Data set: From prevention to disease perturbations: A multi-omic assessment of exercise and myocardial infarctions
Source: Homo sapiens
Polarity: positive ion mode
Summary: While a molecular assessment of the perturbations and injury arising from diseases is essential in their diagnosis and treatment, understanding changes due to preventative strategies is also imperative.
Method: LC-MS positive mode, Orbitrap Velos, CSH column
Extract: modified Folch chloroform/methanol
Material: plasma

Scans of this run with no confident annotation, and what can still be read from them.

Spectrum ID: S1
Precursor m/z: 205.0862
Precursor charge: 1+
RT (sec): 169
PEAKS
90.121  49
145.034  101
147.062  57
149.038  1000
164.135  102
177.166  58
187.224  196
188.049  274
Tentative composition C12H13O3+. This scan alone may not settle the call.

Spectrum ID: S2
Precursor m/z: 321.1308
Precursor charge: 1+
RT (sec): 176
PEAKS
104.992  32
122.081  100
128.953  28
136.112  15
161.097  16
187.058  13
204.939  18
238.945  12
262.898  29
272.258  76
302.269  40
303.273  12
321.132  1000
Low-mass fragments fit 136.112 C9H14N+, 122.081 C4H12NO3+. Formula: undetermined. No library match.

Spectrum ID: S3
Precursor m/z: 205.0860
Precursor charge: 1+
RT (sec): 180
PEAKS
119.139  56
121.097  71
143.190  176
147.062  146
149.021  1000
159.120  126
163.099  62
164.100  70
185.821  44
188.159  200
Tentative composition C12H13O3+. May be an in-source fragment. Some main peaks are unassigned, so the spectrum may be mixed.

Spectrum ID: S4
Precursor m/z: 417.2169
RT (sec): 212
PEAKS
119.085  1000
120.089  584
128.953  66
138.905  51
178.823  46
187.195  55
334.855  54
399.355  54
Low-mass fragments fit 119.085 C9H11+. Tentative formulas, best first: C26H29N2O3+ (56% of fragment height). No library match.

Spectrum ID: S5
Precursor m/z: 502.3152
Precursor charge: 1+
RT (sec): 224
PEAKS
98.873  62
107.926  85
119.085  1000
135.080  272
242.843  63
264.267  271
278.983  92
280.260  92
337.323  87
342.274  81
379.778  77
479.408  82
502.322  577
Low-mass fragments fit 135.080 C9H11O+, 119.085 C9H11+. Formula: undetermined. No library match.

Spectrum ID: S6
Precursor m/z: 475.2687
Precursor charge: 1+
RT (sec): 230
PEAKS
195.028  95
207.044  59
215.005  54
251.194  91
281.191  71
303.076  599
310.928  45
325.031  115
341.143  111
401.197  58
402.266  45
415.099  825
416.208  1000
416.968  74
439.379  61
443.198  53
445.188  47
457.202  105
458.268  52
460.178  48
Tentative composition C28H35N4O3+. This scan alone may not settle the call. Confidence 0.76.

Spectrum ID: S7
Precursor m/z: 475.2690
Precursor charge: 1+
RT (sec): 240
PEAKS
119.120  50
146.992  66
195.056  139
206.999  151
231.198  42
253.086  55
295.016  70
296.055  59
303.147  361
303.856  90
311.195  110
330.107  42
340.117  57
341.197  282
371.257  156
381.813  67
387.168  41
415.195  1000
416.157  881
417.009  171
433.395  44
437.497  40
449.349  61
Tentative composition C28H35N4O3+. This scan alone may not settle the call. Some main peaks are unassigned, so the spectrum may be mixed.

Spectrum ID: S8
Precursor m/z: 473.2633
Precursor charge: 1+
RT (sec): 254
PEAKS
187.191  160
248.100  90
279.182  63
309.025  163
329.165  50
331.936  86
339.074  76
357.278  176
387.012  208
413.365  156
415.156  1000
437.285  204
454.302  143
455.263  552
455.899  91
Tentative composition C26H37N2O6+. This scan alone may not settle the call. Some main peaks are unassigned, so the spectrum may be mixed.

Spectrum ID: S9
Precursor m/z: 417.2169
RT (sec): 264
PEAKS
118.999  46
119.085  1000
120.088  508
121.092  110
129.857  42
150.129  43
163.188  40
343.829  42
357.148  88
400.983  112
Low-mass fragments fit 119.085 C9H11+. Tentative formulas, best first: C26H29N2O3+ (52% of fragment height). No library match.

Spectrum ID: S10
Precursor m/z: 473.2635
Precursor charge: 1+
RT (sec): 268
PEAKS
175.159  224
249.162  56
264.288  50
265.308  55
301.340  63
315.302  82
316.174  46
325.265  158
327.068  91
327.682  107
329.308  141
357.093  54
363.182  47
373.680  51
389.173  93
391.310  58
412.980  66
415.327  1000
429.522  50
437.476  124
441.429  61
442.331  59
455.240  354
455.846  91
Tentative composition C26H37N2O6+. This scan alone may not settle the call. Some main peaks are unassigned, so the spectrum may be mixed.

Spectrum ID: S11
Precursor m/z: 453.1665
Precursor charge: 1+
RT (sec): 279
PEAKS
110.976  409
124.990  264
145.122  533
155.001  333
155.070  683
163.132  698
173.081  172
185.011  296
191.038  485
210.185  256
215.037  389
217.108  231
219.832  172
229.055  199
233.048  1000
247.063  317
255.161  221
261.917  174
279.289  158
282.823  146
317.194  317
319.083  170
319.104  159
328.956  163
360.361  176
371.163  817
Low-mass fragments fit 163.132 C8H19O3+, 155.070 C8H11O3+, 145.122 C8H17O2+. Formula: undetermined. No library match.

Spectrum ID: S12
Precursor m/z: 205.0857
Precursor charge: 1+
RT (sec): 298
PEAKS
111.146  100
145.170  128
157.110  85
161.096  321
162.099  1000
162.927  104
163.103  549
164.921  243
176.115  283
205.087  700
Losses from the precursor: CO2 to 161.096. Tentative composition C12H13O3+. This scan alone may not settle the call.

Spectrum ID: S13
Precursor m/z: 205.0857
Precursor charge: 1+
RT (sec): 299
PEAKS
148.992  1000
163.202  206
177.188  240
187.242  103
Tentative composition C12H13O3+. This scan alone may not settle the call. Some main peaks are unassigned, so the spectrum may be mixed.

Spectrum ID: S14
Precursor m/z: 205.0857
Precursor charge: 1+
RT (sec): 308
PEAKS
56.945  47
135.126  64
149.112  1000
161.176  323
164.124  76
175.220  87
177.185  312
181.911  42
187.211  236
Tentative composition C12H13O3+. This scan alone may not settle the call. Some main peaks are unassigned, so the spectrum may be mixed.

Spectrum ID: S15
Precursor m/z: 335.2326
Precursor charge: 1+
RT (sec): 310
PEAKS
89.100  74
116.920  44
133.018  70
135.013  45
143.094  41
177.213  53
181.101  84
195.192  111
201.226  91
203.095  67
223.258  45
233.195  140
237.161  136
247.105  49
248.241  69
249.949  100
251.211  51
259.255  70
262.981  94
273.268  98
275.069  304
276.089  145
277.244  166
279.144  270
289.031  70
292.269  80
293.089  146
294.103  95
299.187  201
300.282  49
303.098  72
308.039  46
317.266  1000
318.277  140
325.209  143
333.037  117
Tentative composition C19H31N2O3+. This scan alone may not settle the call. Some main peaks are unassigned, so the spectrum may be mixed.

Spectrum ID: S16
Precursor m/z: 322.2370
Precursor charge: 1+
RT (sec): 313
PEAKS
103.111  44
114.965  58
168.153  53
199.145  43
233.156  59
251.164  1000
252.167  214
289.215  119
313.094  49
Tentative composition C19H32NO3+. Confidence 0.76.
